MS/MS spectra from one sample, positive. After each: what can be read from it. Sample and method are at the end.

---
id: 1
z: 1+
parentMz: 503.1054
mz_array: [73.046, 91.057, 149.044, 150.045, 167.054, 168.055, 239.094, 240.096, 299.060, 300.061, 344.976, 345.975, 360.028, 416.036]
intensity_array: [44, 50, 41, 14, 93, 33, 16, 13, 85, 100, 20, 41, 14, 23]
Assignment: Likely siloxane background ion. RT 2.5 min.

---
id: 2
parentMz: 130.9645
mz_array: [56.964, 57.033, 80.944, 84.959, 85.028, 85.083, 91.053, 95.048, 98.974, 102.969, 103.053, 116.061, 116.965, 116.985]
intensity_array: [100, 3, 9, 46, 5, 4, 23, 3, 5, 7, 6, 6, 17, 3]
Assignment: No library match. Formula: undetermined. Neutral losses: CH2O2 to 84.959, C2H2O3 to 56.964. RT 2.5 min.

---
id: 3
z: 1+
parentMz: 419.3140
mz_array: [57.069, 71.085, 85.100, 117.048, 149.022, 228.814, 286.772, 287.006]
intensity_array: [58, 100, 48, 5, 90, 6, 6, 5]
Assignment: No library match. Candidate ion formulas, none certain: C26H43O4+, score 0.86. If right, neutral C26H42O4, [M+H]+. Under C26H43O4+: fragments: 149.022 C8H5O3+, 71.085 C5H11+, 57.069 C4H9+. RT 2.5 min.

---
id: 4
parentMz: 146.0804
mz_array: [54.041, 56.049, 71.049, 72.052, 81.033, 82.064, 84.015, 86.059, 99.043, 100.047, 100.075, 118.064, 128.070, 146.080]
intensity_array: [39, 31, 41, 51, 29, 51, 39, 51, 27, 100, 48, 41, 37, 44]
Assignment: Ion C6H12NO3+, likely [M+H]+ of C6H11NO3; structure open. RT 2.4 min.

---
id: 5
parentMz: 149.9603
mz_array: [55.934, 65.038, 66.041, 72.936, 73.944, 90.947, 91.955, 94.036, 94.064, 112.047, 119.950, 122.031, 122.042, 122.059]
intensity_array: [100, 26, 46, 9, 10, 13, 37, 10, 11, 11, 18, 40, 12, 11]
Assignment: Likely iron adduct ion: FeC2H6O4+. RT 2.5 min.

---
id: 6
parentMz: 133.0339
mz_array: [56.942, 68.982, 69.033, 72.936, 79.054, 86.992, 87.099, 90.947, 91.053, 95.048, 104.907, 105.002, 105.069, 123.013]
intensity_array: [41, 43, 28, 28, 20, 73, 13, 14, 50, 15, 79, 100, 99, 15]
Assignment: Likely magnesium adduct ion: MgC3H9O4+. RT 2.4 min.

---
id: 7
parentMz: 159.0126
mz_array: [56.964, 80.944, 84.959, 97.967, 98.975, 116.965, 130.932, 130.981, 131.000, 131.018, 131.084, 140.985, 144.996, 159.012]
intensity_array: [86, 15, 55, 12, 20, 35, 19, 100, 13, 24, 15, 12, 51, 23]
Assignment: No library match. Formula: undetermined. Neutral losses: CO to 131.018, C2H4 to 130.981, C3H6 to 116.965. RT 2.4 min.

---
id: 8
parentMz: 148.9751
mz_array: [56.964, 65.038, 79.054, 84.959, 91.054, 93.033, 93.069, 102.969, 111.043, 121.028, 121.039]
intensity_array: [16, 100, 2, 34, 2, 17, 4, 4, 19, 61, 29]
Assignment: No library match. Formula: undetermined. Neutral losses: CH2O2 + H2O to 84.959. RT 2.5 min.

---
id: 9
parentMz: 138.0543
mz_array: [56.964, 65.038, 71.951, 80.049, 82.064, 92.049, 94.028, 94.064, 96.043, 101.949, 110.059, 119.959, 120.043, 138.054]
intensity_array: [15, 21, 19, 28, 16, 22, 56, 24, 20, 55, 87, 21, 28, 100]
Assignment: Tentatively 1-(2-hydroxyethyl)pyrrole-2-carboxylic acid, O=C(O)c1cccn1CCO or a related isomer (C7H9NO3, [M+H-H2O]+). RT 2.4 min.
Possible structures (probability): 0.27 1-(2-hydroxyethyl)pyrrole-2-carboxylic acid, O=C(O)c1cccn1CCO as [M+H-H2O]+; 0.03 4,5-dihydro-1H-pyrano[3,4-b]pyrrol-7-one, O=C1OCCc2cc[nH]c21 as [M+H]+; 0.70 none of these

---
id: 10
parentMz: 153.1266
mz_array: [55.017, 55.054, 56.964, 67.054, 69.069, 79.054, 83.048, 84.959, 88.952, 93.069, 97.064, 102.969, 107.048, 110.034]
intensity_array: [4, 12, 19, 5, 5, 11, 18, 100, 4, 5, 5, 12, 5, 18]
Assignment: Ion C10H17O+, likely [M+H]+ of C10H16O; structure open. Some main peaks are unassigned, so the spectrum may be mixed. RT 2.4 min.

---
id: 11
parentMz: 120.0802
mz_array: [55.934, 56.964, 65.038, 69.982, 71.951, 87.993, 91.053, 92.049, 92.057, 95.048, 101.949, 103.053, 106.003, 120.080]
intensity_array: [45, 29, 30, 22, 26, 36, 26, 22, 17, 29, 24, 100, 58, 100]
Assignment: Fragment formulas: 103.053 C8H7+, 92.049 C6H6N+, 91.053 C7H7+, 65.038 C5H5+. Ion formula C8H10N+; adduct and structure open. RT 2.5 min.

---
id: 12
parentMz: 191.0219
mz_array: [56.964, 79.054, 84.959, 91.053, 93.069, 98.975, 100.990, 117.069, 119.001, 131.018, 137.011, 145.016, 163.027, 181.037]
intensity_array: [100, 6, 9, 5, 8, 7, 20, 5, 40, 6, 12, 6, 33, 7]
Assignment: Likely calcium adduct ion: CaC5H11O5+. RT 2.5 min.

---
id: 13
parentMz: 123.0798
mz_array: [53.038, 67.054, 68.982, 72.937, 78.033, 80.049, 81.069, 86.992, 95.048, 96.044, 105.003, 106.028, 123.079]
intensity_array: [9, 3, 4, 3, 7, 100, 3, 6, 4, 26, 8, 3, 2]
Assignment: Best ion formula, uncertain: C8H11O+. This ion alone may not settle the call. Some main peaks are unassigned, so the spectrum may be mixed. RT 2.4 min.

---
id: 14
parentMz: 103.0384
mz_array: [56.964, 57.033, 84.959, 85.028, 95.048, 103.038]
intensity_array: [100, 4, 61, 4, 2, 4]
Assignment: Ion formula C4H7O3+; adduct and structure open. May be an in-source fragment. Some main peaks are unassigned, so the spectrum may be mixed. RT 2.4 min.

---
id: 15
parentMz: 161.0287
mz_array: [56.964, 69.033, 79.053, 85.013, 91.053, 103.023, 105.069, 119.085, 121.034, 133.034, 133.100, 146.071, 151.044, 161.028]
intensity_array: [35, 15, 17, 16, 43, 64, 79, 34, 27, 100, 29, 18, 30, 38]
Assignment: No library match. Formula: undetermined. Neutral losses: CO to 133.034. RT 2.4 min.

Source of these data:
Mass spectrometer: Orbitrap Fusion Lumos
Method: C18 HSS T3, positive mode
Run type: blank
Dataset: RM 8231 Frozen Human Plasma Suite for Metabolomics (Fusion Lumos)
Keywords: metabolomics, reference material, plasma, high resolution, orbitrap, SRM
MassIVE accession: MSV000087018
